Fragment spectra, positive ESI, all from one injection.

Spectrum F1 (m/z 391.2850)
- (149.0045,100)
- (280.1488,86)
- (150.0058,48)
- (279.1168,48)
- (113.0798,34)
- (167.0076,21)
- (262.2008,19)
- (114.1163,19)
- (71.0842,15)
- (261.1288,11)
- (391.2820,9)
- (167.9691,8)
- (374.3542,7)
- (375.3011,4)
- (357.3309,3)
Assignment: Ion formula probably C24H39O4+. A better scan would help confirm this. Some main peaks are unassigned, so the spectrum may be mixed. Eluted at 682 s.

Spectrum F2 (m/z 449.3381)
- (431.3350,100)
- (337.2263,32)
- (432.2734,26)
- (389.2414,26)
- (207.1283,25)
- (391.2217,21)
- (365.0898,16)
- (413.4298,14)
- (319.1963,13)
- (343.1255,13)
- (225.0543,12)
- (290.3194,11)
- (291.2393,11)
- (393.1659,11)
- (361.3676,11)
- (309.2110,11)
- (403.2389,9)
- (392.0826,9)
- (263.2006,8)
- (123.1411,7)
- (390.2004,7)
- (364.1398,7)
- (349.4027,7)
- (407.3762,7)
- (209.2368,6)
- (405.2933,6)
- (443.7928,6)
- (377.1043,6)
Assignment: Ion formula probably C26H45N2O4+. A better scan would help confirm this. Some main peaks are unassigned, so the spectrum may be mixed. Eluted at 685 s.

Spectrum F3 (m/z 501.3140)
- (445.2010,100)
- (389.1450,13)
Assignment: Ion formula probably C30H46O4P+. A better scan would help confirm this. Some main peaks are unassigned, so the spectrum may be mixed. Eluted at 689 s.

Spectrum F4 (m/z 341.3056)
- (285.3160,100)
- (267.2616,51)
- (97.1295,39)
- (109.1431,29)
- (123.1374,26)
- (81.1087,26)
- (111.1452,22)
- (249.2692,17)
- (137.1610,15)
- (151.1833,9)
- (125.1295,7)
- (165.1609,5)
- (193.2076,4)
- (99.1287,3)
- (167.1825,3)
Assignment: Composition C21H41O3+; not identified further. Eluted at 698 s.

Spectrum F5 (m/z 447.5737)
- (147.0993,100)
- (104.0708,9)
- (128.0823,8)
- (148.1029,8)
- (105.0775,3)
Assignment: Low-mass fragments fit 128.0823 C5H10N3O+, 104.0708 C4H10NO2+. No confident formula. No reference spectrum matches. Eluted at 699 s.

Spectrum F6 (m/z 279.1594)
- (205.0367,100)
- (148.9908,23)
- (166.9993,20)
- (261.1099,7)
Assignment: Ion formula probably C16H23O4+. Some main peaks are unassigned, so the spectrum may be mixed. Eluted at 703 s.

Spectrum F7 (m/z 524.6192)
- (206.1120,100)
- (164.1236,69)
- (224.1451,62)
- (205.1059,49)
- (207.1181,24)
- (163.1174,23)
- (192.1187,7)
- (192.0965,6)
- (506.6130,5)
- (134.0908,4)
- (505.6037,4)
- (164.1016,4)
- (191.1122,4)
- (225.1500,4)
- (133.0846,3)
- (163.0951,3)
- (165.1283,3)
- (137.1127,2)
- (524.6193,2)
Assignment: Likely inorganic or metal-containing ion. A better scan would help confirm this. Eluted at 711 s.

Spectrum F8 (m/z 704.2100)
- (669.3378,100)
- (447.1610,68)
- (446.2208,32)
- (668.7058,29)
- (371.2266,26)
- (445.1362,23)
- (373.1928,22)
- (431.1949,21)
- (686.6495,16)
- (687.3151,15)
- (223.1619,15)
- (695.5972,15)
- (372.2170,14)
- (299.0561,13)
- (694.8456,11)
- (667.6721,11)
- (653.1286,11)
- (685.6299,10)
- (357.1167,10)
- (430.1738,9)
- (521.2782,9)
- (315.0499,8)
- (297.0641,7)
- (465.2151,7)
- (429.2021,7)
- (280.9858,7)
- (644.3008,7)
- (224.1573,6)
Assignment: Likely siloxane background ion. A better scan would help confirm this. Eluted at 714 s.

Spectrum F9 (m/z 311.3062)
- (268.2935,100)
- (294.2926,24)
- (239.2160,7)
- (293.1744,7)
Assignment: Ion formula probably C19H39N2O+. A better scan would help confirm this. Some main peaks are unassigned, so the spectrum may be mixed. Eluted at 719 s.

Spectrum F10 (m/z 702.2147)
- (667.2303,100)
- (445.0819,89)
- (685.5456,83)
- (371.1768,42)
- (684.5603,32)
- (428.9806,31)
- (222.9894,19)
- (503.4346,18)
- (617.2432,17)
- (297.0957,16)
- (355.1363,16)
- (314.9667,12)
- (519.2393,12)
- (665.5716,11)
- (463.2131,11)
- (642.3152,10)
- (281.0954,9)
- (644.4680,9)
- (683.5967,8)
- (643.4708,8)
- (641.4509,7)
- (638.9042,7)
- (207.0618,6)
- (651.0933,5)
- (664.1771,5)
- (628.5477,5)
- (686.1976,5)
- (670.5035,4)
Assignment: Likely siloxane background ion. A better scan would help confirm this. Eluted at 721 s.

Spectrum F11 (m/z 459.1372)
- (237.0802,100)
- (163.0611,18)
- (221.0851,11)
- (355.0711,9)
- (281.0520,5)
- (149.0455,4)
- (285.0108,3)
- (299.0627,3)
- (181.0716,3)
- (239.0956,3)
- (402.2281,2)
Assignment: Candidate ion formulas, none certain: C18H27N4O6S2+ (90% of fragment height). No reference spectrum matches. Eluted at 730 s.

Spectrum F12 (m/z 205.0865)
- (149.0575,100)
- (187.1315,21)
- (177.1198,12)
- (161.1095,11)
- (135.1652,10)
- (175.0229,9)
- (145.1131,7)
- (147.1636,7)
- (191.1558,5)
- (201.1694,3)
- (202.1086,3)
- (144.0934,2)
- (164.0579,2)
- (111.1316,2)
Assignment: Ion formula probably C12H13O3+. A better scan would help confirm this. Some main peaks are unassigned, so the spectrum may be mixed. Eluted at 734 s.

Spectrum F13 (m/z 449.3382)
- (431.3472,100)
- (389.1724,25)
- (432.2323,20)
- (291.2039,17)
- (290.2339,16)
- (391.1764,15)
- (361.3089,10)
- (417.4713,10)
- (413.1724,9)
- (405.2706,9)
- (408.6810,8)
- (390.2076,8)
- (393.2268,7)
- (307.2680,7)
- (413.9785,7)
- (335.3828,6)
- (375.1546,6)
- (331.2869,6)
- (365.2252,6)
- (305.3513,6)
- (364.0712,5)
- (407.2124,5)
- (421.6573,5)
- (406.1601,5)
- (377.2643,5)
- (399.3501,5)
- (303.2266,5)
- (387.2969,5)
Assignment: Ion formula probably C26H45N2O4+. A better scan would help confirm this. Eluted at 744 s.

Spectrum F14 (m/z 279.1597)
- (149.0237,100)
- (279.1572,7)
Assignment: C16H23O4+; most likely C16H22O4 as [M+H]+. No structure assigned. Likely class: Benzene and substituted derivatives. Eluted at 767 s.
Chance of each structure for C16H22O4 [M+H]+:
Dibutyl phthalate, CCCCOC(=O)c1ccccc1C(=O)OCCCC, p=0.34
Diisobutyl phthalate, CC(C)COC(=O)c1ccccc1C(=O)OCC(C)C, p=0.06
Octyl hydrogen phthalate, CCCCCCCCOC(=O)c1ccccc1C(=O)O, p=0.05
something else, p=0.55
Peak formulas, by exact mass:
279.1572 = precursor
149.0237 = C8H5O3+

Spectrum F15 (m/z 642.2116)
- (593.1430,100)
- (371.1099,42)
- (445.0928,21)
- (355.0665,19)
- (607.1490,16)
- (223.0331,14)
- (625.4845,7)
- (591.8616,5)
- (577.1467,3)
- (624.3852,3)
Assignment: Likely siloxane background ion. A better scan would help confirm this. Eluted at 783 s.

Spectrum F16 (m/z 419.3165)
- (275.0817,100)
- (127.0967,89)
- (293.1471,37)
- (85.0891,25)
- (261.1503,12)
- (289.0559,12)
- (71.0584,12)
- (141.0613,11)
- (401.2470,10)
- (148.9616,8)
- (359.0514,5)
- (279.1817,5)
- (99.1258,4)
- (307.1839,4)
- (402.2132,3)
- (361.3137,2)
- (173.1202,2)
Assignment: Composition C26H43O4+; not identified further. A better scan would help confirm this. Some main peaks are unassigned, so the spectrum may be mixed. Eluted at 788 s.

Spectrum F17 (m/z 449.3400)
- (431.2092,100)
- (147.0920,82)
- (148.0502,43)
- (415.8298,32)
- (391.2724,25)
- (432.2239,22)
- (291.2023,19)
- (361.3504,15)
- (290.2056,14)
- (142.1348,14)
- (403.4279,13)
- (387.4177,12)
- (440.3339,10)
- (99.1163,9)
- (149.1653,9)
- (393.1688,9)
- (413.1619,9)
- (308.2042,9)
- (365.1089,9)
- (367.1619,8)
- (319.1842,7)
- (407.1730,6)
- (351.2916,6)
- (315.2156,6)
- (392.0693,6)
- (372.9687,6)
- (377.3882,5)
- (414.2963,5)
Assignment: Ion formula probably C26H45N2O4+. A better scan would help confirm this. Eluted at 806 s.

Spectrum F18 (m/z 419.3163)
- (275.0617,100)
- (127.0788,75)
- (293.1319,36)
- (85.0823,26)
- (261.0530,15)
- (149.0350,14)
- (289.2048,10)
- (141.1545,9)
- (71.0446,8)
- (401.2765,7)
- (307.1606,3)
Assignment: Composition C26H43O4+; not identified further. A better scan would help confirm this. Some main peaks are unassigned, so the spectrum may be mixed. Eluted at 809 s.

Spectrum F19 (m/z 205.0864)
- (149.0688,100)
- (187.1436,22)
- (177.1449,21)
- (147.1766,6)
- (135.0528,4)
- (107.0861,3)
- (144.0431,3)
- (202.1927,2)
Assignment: Ion formula probably C12H13O3+. A better scan would help confirm this. Some main peaks are unassigned, so the spectrum may be mixed. Eluted at 815 s.

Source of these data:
Source: Homo sapiens
MS platform: LTQ Velos ETD
Material: cerebrospinal fluid
Method: lipidomics LC-MS/MS positive mode
Clinical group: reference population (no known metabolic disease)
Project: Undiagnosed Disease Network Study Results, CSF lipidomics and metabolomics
